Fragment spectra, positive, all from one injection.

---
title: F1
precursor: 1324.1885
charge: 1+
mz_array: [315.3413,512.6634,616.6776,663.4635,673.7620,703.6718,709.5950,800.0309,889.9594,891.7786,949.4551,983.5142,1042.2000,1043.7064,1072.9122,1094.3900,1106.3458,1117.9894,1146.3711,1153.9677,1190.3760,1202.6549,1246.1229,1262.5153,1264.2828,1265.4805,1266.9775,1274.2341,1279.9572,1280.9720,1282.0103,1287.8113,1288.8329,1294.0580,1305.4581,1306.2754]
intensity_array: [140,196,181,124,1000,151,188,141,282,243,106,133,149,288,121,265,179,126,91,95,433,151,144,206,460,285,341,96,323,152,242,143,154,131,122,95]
Ion formula C90H156NaO4+; adduct and structure open. This ion alone may not settle the call. Eluted at 1756 s.

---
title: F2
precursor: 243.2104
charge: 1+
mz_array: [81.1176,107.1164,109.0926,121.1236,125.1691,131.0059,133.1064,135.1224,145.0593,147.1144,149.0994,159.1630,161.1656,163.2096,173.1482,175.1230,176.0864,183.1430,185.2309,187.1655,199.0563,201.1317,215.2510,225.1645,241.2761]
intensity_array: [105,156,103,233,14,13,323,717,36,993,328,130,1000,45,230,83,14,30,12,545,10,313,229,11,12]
Ion formula C18H27+; adduct and structure open. A better scan would help confirm this. Much of the strong signal is not assigned to this ion. Eluted at 1758 s.

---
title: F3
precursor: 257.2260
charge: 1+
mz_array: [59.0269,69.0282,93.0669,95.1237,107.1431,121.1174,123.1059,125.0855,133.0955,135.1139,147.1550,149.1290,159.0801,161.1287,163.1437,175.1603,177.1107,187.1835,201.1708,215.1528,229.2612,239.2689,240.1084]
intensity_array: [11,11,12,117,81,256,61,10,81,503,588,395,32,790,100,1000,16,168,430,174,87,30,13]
Ion formula C19H29+; adduct and structure open. A better scan would help confirm this. Much of the strong signal is not assigned to this ion. Eluted at 1758 s.

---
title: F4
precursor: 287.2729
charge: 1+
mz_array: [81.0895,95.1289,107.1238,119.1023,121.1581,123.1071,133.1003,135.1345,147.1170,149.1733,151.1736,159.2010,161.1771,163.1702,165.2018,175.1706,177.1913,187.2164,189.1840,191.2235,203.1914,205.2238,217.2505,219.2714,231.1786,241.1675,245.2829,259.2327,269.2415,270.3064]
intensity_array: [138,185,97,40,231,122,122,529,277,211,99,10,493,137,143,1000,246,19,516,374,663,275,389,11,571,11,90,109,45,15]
Ion formula C21H35+; adduct and structure open. A better scan would help confirm this. Much of the strong signal is not assigned to this ion. Eluted at 1759 s.

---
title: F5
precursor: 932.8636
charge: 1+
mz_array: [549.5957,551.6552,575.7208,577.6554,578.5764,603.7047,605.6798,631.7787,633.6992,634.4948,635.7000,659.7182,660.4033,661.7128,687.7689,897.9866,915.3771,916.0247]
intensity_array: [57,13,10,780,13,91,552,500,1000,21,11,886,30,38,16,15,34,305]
Ion formula probably C59H114NO6+. Eluted at 1760 s.

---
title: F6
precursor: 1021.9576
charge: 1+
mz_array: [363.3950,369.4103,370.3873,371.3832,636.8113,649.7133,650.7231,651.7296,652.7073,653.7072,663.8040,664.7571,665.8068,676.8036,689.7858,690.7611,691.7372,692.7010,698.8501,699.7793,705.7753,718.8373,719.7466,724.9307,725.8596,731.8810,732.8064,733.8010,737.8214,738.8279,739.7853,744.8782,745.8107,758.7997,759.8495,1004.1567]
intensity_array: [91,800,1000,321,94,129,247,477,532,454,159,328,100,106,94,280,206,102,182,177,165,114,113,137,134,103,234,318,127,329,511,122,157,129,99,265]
Ion formula probably C72H123O2+. The selected precursor is its M+2 isotope peak. Eluted at 1761 s.

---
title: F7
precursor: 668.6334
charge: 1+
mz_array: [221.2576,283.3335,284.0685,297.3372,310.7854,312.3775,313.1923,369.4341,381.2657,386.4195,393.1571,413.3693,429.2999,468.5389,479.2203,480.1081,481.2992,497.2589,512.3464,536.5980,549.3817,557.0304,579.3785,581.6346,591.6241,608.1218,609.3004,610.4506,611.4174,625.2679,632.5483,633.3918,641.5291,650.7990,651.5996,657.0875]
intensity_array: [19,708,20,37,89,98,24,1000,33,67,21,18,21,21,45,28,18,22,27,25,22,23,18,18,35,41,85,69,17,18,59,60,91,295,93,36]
Ion formula C45H82NO2+; adduct and structure open. A better scan would help confirm this. Eluted at 1763 s.

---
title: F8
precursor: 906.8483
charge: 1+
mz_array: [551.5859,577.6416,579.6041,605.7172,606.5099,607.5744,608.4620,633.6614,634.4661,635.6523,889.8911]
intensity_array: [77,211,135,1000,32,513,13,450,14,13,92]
Ion formula probably C57H112NO6+. A better scan would help confirm this. Eluted at 1763 s.

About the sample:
Sample origin: Homo sapiens
MS platform: LTQ Velos ETD
Study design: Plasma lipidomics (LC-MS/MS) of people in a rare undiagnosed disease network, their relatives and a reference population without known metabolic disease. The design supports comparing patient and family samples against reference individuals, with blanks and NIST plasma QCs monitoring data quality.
Method: LC-MS/MS lipidomics positive mode
Material: blood plasma
Clinical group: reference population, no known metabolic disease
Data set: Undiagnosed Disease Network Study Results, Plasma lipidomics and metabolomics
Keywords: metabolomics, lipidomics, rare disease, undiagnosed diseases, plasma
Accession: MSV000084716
